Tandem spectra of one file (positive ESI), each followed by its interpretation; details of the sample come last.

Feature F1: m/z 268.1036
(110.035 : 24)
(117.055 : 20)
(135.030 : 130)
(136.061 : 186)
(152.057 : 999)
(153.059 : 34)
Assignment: [M+H]+ of C10H13N5O4; best candidate, uncertain: 2'-Deoxyguanosine, N=c1nc(O)c2ncn(C3CC(O)C(CO)O3)c2[nH]1. Likely class: Purine nucleosides. Estimated probability 0.58. RT 32 s.
Chance of each structure for C10H13N5O4 [M+H]+: 2'-Deoxyguanosine, N=c1nc(O)c2ncn(C3CC(O)C(CO)O3)c2[nH]1: 58% | other: 42%
Peak formulas, by exact mass: 135.030: C5H3N4O+ (C5H11NO3 lost) | 136.061: C5H6N5+ (C5H8O4 lost) | 152.057: C5H6N5O+ (C5H8O3 lost)

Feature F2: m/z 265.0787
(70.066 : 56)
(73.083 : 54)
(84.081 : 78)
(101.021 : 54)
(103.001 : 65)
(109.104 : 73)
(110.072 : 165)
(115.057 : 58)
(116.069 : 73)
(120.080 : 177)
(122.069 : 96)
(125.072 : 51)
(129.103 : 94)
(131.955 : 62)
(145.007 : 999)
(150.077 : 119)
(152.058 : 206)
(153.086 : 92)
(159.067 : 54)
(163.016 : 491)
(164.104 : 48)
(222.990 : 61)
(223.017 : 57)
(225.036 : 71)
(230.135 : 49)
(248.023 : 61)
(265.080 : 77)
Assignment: The ion is C10H14N2NaO5+. Another ion of the same compound would help confirm this. Some main peaks are unassigned, so the spectrum may be mixed. RT 40 s.

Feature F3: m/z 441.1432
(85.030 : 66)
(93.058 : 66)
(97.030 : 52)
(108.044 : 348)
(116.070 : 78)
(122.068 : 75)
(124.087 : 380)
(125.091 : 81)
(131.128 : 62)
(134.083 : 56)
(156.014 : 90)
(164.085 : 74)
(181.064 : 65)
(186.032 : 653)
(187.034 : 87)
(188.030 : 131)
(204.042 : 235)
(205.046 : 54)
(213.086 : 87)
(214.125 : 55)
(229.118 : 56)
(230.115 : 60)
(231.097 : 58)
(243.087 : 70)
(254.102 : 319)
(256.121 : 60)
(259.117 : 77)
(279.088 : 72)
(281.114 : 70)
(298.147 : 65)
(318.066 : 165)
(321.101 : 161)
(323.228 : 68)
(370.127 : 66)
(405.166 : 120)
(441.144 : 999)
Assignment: [M+H]+ of C18H24N4O7S; best candidate, uncertain: Cc1cc(C)nc(NS(=O)(=O)c2ccc(NC3OC(CO)C(O)C(O)C3O)cc2)n1. Estimated probability 0.67. RT 58 s.
Chance of each structure for C18H24N4O7S [M+H]+: Cc1cc(C)nc(NS(=O)(=O)c2ccc(NC3OC(CO)C(O)C(O)C3O)cc2)n1: 67% | other: 33%
Peak formulas, by exact mass: 93.058: C6H7N+• | 108.044: C6H6NO+ | 116.070: C5H10NO2+ | 124.087: C6H10N3+ | 131.128: C5H15N4+ | 156.014: C2H6NO7+ | 164.085: C5H14N3OS+ | 186.032: C6H8N3O2S+ | 188.030: C5H6N3O5+ | 213.086: C9H13N2O4+ | 214.125: C11H20NOS+ | 229.118: C10H17N2O4+ | 231.097: C9H15N2O5+ | 254.102: C12H16NO5+ (C6H9N3O2S lost) | 281.114: C10H21N2O5S+ (C8H4N2O2 lost) | 298.147: C15H24NO3S+ (C3HN3O4 lost) | 318.066: C15H14N2O4S+• | 370.127: C18H18N4O5+• | 441.144: C18H25N4O7S+ precursor

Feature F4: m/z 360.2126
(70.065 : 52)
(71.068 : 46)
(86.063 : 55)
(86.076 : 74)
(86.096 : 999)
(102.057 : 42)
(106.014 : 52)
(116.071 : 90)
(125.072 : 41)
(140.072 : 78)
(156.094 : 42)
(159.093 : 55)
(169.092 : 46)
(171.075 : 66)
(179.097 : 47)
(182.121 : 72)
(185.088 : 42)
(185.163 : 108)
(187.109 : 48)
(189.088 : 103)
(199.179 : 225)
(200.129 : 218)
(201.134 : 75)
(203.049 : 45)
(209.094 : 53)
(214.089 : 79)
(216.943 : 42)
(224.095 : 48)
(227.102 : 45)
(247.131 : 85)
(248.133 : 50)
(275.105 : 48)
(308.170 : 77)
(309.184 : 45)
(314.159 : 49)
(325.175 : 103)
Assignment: Best ion formula, uncertain: C16H30N3O6+. Estimated probability 0.56. RT 68 s.
Chance of each structure for C16H29N3O6 [M+H]+: Leu-Leu-Asp, CC(C)CC(N)C(=O)NC(CC(C)C)C(=O)NC(CC(=O)O)C(=O)O: 16% | Leu-Asp-Leu, CC(C)CC(N)C(=O)NC(CC(=O)O)C(=O)NC(CC(C)C)C(=O)O: 10% | Leu-Ile-Asp, CCC(C)C(NC(=O)C(N)CC(C)C)C(=O)NC(CC(=O)O)C(=O)O: 6% | Ile-Ile-Asp, CCC(C)C(N)C(=O)NC(C(=O)NC(CC(=O)O)C(=O)O)C(C)CC: 6% | Leu-Asp-Ile, CCC(C)C(NC(=O)C(CC(=O)O)NC(=O)C(N)CC(C)C)C(=O)O: 4% | other: 58%
Peak formulas, by exact mass: 70.065: C4H8N+ | 86.096: C5H12N+ | 106.014: C2H4NO4+ | 116.071: C5H10NO2+ | 189.088: C10H11N3O+• | 199.179: C11H23N2O+ (C5H7NO5 lost) | 200.129: C10H18NO3+ (C6H12N2O3 lost) | 227.102: C10H15N2O4+ (C6H15NO2 lost) | 314.159: C15H24NO6+ (CH6N2 lost) | 325.175: C16H25N2O5+ (H2O + NH3 lost)

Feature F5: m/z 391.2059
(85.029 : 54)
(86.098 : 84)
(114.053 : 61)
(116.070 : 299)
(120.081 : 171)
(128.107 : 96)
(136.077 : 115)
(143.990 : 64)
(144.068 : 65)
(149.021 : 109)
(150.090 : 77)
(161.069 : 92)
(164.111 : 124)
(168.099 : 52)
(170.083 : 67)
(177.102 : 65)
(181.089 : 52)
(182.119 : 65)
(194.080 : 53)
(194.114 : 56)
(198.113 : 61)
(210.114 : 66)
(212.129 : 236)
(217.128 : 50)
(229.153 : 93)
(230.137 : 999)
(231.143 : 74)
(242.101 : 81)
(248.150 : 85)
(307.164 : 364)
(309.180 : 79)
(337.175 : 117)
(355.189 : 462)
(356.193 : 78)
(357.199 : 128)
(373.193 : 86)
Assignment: Likely formula C17H30N2O8 ([M+H]+, ion C17H31N2O8+). Estimated probability 0.89. RT 70 s.
Chance of each structure for C17H30N2O8 [M+H]+: CC(C)CC(NCC(=O)C(O)C(O)C(O)CO)C(=O)N1CCCC1C(=O)O (in silico): 17% | CCC(C)C(NCC(=O)C(O)C(O)C(O)CO)C(=O)N1CCCC1C(=O)O (in silico): 3% | other: 80%
Peak formulas, by exact mass: 85.029: C4H5O2+ | 116.070: C5H10NO2+ | 120.081: C8H10N+ | 128.107: C7H14NO+ | 150.090: C9H12NO+ | 177.102: C10H13N2O+ | 194.080: C10H12NO3+ (C7H19NO5 lost) | 198.113: C10H16NO3+ (C7H15NO5 lost) | 212.129: C11H18NO3+ (C6H13NO5 lost) | 229.153: C11H21N2O3+ (C6H10O5 lost) | 230.137: C11H20NO4+ (C6H11NO4 lost) | 242.101: C11H16NO5+ (C6H15NO3 lost) | 248.150: C11H22NO5+ (C6H9NO3 lost) | 307.164: C16H23N2O4+ (CH8O4 lost) | 309.180: C16H25N2O4+ (CH6O4 lost) | 337.175: C17H25N2O5+ (3 H2O lost)

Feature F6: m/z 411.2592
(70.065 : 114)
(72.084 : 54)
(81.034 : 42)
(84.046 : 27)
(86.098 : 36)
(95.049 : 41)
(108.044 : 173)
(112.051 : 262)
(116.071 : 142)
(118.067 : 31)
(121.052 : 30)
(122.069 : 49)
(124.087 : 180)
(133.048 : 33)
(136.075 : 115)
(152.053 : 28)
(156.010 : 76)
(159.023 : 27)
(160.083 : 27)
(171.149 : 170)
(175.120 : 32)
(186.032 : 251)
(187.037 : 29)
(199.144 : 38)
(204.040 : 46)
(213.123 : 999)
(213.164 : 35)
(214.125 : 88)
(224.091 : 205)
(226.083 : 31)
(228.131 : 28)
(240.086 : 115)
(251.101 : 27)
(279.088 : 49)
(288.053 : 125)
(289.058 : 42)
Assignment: [M+H]+ of C20H34N4O5; a weak lead is CC(C)C(N)C(=O)NC(C(=O)N1CCCC1C(=O)N1CCCC1C(=O)O)C(C)C or something close to it. Estimated probability 0.63. RT 114 s.
Chance of each structure for C20H34N4O5 [M+H]+: CC(C)C(N)C(=O)NC(C(=O)N1CCCC1C(=O)N1CCCC1C(=O)O)C(C)C: 63% | other: 37%
Peak formulas, by exact mass: 70.065: C4H8N+ | 95.049: C6H7O+ | 108.044: C6H6NO+ | 112.051: C4H6N3O+ | 116.071: C5H10NO2+ | 124.087: C6H10N3+ | 136.075: C8H10NO+ | 171.149: C9H19N2O+ | 204.040: C9H6N3O3+ | 213.123: C10H17N2O3+ (C10H18N2O2 lost) | 224.091: C11H14NO4+ (C9H21N3O lost) | 240.086: C11H14NO5+ (C9H21N3 lost)

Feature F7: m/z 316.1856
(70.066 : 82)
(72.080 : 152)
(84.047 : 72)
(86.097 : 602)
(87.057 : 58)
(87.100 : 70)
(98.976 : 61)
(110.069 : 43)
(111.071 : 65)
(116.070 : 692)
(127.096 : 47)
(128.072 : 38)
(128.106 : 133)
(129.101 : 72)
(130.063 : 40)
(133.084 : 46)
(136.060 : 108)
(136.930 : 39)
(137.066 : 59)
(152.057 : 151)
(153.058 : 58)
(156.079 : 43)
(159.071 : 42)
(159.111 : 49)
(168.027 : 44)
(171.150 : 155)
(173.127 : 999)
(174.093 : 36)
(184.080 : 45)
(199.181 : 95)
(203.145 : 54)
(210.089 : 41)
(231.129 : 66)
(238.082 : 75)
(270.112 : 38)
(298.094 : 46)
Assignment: Likely formula C14H25N3O5 ([M+H]+, ion C14H26N3O5+). Likely class: Carboxylic acids and derivatives. Estimated probability 0.82. RT 116 s.
Chance of each structure for C14H25N3O5 [M+H]+: Ser-Ile-Pro, CCC(C)C(NC(=O)C(N)CO)C(=O)N1CCCC1C(=O)O: 16% | Ser-Leu-Pro, CC(C)CC(NC(=O)C(N)CO)C(=O)N1CCCC1C(=O)O: 13% | Thr-Val-Pro, CC(C)C(NC(=O)C(N)C(C)O)C(=O)N1CCCC1C(=O)O: 13% | Leu-Ser-Pro, CC(C)CC(N)C(=O)NC(CO)C(=O)N1CCCC1C(=O)O: 9% | Ile-Ser-Pro, CCC(C)C(N)C(=O)NC(CO)C(=O)N1CCCC1C(=O)O: 8% | other: 41%
Peak formulas, by exact mass: 72.080: C4H10N+ | 116.070: C5H10NO2+ | 128.106: C7H14NO+ (C7H12N2O4 lost) | 129.101: C6H13N2O+ (C8H13NO4 lost) | 136.060: C4H10NO4+ (C10H16N2O lost) | 152.057: C7H8N2O2+• | 159.111: C7H15N2O2+ (C7H11NO3 lost) | 171.150: C9H19N2O+ (C5H7NO4 lost) | 173.127: C8H17N2O2+ (C6H9NO3 lost) | 199.181: C11H23N2O+ (C3H3NO4 lost)

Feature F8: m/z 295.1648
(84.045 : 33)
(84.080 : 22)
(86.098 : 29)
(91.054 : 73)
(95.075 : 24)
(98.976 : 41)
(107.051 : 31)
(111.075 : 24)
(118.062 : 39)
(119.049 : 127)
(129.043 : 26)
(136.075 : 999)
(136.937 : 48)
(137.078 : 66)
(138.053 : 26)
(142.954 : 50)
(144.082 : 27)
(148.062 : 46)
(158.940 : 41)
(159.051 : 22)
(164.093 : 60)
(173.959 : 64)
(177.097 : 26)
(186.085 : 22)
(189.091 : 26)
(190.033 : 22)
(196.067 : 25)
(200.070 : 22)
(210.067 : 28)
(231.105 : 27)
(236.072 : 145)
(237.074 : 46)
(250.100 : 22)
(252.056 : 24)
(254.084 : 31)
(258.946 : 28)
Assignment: [M+H]+ of C15H22N2O4; a weak lead is H-Tyr-Leu-OH, CC(C)CC(NC(=O)C(N)Cc1ccc(O)cc1)C(=O)O or something close to it. Estimated probability 0.56. RT 119 s.
Peak formulas, by exact mass: 91.054: C7H7+ | 119.049: C8H7O+ (C7H16N2O3 lost) | 136.075: C8H10NO+ (C7H13NO3 lost)

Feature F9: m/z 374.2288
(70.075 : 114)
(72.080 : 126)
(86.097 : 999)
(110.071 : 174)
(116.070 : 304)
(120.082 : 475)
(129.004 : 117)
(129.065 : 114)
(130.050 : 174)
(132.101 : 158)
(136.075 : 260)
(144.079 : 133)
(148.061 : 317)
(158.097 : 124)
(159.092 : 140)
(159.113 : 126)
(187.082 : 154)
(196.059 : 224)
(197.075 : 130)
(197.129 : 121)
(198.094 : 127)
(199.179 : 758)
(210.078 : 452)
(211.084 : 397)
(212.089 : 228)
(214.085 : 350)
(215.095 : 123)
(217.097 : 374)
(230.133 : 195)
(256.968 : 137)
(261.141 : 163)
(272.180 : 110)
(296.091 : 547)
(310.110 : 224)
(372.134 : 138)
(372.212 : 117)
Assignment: Best ion formula, uncertain: C17H32N3O6+. A better scan would help confirm this. Estimated probability 0.67. RT 122 s.
Chance of each structure for C17H31N3O6 [M+H]+: Leu-Leu-Glu, CC(C)CC(N)C(=O)NC(CC(C)C)C(=O)NC(CCC(=O)O)C(=O)O: 14% | Ile-Ile-Glu, CCC(C)C(N)C(=O)NC(C(=O)NC(CCC(=O)O)C(=O)O)C(C)CC: 8% | Ile-Leu-Glu, CCC(C)C(N)C(=O)NC(CC(C)C)C(=O)NC(CCC(=O)O)C(=O)O: 4% | Leu-Ile-Glu, CCC(C)C(NC(=O)C(N)CC(C)C)C(=O)NC(CCC(=O)O)C(=O)O: 3% | other: 71%
Peak formulas, by exact mass: 72.080: C4H10N+ | 86.097: C5H12N+ | 110.071: C5H8N3+ | 116.070: C5H10NO2+ | 129.065: C5H9N2O2+ | 130.050: C5H8NO3+ | 132.101: C6H14NO2+ | 136.075: C8H10NO+ | 148.061: C5H10NO4+ | 159.092: C10H11N2+ | 159.113: C7H15N2O2+ | 196.059: C9H10NO4+ (C8H22N2O2 lost) | 197.129: C10H17N2O2+ (C7H15NO4 lost) | 199.179: C11H23N2O+ (C6H9NO5 lost) | 211.084: C10H13NO4+•

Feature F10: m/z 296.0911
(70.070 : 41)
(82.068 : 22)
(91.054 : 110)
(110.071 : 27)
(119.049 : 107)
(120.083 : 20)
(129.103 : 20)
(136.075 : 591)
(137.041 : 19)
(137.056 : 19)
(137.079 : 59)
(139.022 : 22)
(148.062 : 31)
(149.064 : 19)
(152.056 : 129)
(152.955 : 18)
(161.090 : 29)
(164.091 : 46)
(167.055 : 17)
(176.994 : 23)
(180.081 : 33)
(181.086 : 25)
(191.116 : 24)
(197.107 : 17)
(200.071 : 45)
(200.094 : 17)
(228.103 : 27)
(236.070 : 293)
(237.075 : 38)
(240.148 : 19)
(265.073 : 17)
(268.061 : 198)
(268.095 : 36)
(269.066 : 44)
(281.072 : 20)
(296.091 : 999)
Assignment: Likely metal adduct ion. Estimated probability 0.54. RT 124 s.

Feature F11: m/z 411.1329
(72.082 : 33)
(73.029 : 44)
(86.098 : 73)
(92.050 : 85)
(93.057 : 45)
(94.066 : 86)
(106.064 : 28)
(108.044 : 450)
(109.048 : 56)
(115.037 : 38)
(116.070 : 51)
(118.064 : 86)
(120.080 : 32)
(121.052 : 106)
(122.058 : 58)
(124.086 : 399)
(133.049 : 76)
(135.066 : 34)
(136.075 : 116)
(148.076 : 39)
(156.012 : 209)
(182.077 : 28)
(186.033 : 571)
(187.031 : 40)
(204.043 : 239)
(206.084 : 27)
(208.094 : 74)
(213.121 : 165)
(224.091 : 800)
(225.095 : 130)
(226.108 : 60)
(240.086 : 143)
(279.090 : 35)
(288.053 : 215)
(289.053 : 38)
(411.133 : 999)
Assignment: Likely formula C17H22N4O6S ([M+H]+, ion C17H23N4O6S+). Estimated probability 0.86. RT 128 s.
Chance of each structure for C17H22N4O6S [M+H]+: Cc1cc(C)nc(NS(=O)(=O)c2ccc(NC3OCC(O)C(O)C3O)cc2)n1 (in silico): 17% | other: 83%
Peak formulas, by exact mass: 92.050: C6H6N+ | 108.044: C6H6NO+ | 116.070: C5H10NO2+ | 118.064: C8H8N+ | 120.080: C8H10N+ | 121.052: C7H7NO+• | 124.086: C6H10N3+ | 133.049: C5H9O4+ | 135.066: C6H7N4+ | 136.075: C8H10NO+ | 148.076: C9H10NO+ | 156.012: C6H6NO2S+ | 187.031: C10H7N2S+ | 224.091: C11H14NO4+ (C6H9N3O2S lost) | 226.108: C11H16NO4+ (C6H7N3O2S lost) | 240.086: C11H14NO5+ (C6H9N3OS lost) | 279.090: C12H15N4O2S+ (C5H8O4 lost) | 288.053: C11H14NO6S+ (C6H9N3 lost) | 289.053: C15H13O4S+ (C2H10N4O2 lost) | 411.133: C17H23N4O6S+ precursor

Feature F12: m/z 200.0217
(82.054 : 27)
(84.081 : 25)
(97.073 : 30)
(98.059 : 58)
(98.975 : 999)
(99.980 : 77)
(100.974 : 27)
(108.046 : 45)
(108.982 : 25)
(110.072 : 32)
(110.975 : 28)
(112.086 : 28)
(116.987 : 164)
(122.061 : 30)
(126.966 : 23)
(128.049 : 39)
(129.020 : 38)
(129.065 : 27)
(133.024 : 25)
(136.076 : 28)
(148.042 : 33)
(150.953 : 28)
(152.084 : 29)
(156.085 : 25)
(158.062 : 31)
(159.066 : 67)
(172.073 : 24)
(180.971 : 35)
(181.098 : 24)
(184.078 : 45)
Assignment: Likely calcium adduct ion: CaC6H10NO4+. Estimated probability 0.62. RT 129 s.

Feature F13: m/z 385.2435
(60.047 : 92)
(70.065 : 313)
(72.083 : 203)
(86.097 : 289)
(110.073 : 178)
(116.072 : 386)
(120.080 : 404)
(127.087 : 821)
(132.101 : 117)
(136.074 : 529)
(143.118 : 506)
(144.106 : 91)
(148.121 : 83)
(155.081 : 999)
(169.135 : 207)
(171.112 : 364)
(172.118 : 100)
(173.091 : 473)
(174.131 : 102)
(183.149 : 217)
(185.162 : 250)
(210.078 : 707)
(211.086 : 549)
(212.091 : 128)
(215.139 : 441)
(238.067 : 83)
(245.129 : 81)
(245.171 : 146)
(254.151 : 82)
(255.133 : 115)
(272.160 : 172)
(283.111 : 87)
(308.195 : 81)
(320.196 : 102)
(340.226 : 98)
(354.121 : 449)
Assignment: Likely formula C18H32N4O5 ([M+H]+, ion C18H33N4O5+). A better scan would help confirm this. Estimated probability 0.87. RT 129 s.
Peak formulas, by exact mass: 70.065: C4H8N+ | 86.097: C5H12N+ | 120.080: C8H10N+ | 127.087: C6H11N2O+ | 132.101: C6H14NO2+ | 143.118: C7H15N2O+ | 155.081: C7H11N2O2+ | 171.112: C8H15N2O2+ | 173.091: C7H13N2O3+ | 183.149: C10H19N2O+ | 210.078: C13H10N2O+• | 211.086: C13H11N2O+ (C5H22N2O4 lost) | 215.139: C10H19N2O3+ (C8H14N2O2 lost) | 255.133: C12H19N2O4+ (C6H14N2O lost) | 272.160: C12H22N3O4+ (C6H11NO lost) | 308.195: C16H26N3O3+ (C2H7NO2 lost) | 320.196: C17H26N3O3+ (CH7NO2 lost)

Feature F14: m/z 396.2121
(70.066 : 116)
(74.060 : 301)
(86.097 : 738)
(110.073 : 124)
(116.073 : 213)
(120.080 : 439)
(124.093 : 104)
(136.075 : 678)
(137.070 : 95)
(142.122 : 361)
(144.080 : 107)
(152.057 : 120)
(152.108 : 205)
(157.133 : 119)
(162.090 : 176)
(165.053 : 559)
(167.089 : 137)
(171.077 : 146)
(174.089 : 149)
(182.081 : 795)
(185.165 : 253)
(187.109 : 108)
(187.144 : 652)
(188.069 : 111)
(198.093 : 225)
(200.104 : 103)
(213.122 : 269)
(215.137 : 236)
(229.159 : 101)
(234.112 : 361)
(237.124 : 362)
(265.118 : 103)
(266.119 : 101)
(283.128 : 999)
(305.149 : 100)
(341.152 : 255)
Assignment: [M+H]+ of C19H29N3O6; a weak lead is Thr-Leu-Tyr, CC(C)CC(NC(=O)C(N)C(C)O)C(=O)NC(Cc1ccc(O)cc1)C(=O)O or something close to it. Likely class: Polypeptides. Estimated probability 0.50. RT 130 s.
Peak formulas, by exact mass: 70.066: C4H8N+ | 74.060: C3H8NO+ | 120.080: C8H10N+ | 136.075: C8H10NO+ | 137.070: C7H9N2O+ | 142.122: C8H16NO+ | 144.080: C10H10N+ | 152.057: C7H8N2O2+• | 157.133: C8H17N2O+ | 165.053: C9H9O3+ | 182.081: C9H12NO3+ | 185.165: C10H21N2O+ | 187.109: C11H13N3+• | 187.144: C9H19N2O2+ | 213.122: C10H17N2O3+ (C9H13NO3 lost) | 229.159: C16H21O+ (C3H9N3O5 lost) | 234.112: C13H16NO3+ (C6H14N2O3 lost) | 265.118: C13H17N2O4+ (C6H13NO2 lost) | 283.128: C13H19N2O5+ (C6H11NO lost) | 305.149: C16H21N2O4+ (C3H9NO2 lost)

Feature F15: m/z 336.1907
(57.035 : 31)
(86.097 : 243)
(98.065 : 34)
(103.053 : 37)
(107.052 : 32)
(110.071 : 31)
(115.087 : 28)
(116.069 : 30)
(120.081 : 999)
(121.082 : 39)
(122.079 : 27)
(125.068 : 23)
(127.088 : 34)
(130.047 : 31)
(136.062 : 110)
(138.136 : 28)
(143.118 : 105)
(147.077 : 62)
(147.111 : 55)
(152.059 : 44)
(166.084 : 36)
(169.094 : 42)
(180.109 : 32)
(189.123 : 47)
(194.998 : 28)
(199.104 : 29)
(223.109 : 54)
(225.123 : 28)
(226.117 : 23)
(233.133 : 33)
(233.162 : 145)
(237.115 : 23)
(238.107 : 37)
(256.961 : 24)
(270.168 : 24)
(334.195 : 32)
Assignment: Likely formula C17H25N3O4 ([M+H]+, ion C17H26N3O4+). Estimated probability 0.82. RT 137 s.
Chance of each structure for C17H25N3O4 [M+H]+: Leu-Phe-Gly, CC(C)CC(N)C(=O)NC(Cc1ccccc1)C(=O)NCC(=O)O: 10% | Gly-Leu-Phe, CC(C)CC(NC(=O)CN)C(=O)NC(Cc1ccccc1)C(=O)O: 9% | Leu-Gly-Phe, CC(C)CC(N)C(=O)NCC(=O)NC(Cc1ccccc1)C(=O)O: 8% | Phe-Ile-Gly, CCC(C)C(NC(=O)C(N)Cc1ccccc1)C(=O)NCC(=O)O: 5% | Ile-Gly-Phe, CCC(C)C(N)C(=O)NCC(=O)NC(Cc1ccccc1)C(=O)O: 4% | other: 64%
Peak formulas, by exact mass: 86.097: C5H12N+ | 120.081: C8H10N+ | 136.062: C7H8N2O+• | 143.118: C7H15N2O+ (C10H11NO3 lost) | 147.077: C5H11N2O3+ (C12H15NO lost) | 189.123: C8H17N2O3+ (C9H9NO lost)

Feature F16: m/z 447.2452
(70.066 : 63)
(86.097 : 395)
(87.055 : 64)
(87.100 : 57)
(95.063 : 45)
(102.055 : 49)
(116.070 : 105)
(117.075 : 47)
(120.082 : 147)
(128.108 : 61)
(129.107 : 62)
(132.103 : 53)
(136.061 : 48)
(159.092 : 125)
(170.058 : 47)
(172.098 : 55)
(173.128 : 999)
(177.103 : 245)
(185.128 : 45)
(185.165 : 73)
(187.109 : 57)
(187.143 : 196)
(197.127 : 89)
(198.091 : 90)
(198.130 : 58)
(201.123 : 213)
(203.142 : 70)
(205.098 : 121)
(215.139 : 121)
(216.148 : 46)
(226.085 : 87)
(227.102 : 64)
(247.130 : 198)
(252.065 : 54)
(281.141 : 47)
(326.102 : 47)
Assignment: Likely formula C19H34N4O8 ([M+H]+, ion C19H35N4O8+). A better scan would help confirm this. Estimated probability 0.80. RT 141 s.
Peak formulas, by exact mass: 70.066: C4H8N+ | 86.097: C5H12N+ | 87.055: C3H7N2O+ | 102.055: C4H8NO2+ | 116.070: C5H10NO2+ | 136.061: C4H10NO4+ | 159.092: C10H11N2+ | 173.128: C8H17N2O2+ | 185.128: C9H17N2O2+ | 185.165: C10H21N2O+ | 187.143: C9H19N2O2+ | 197.127: C10H17N2O2+ | 198.091: C13H12NO+ | 201.123: C9H17N2O3+ | 203.142: C14H19O+ | 205.098: C11H13N2O2+ | 215.139: C10H19N2O3+ | 216.148: C13H18N3+ | 226.085: C14H12NO2+ | 227.102: C10H15N2O4+

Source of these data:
Species: Pseudomonas aeruginosa
Acquired on: impact
Study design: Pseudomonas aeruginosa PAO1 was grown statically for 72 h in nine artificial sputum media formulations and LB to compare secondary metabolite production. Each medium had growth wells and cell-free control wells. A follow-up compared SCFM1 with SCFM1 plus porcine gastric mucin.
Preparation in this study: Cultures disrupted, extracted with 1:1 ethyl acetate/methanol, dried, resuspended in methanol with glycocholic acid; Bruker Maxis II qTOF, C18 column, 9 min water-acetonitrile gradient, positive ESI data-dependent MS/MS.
Strain: PAO1
Setting: static 24-well plate, 37 C
Time: 72 h
Porcine gastric mucin % w/v: 0.5
Medium: Soothill artificial sputum medium
Dataset: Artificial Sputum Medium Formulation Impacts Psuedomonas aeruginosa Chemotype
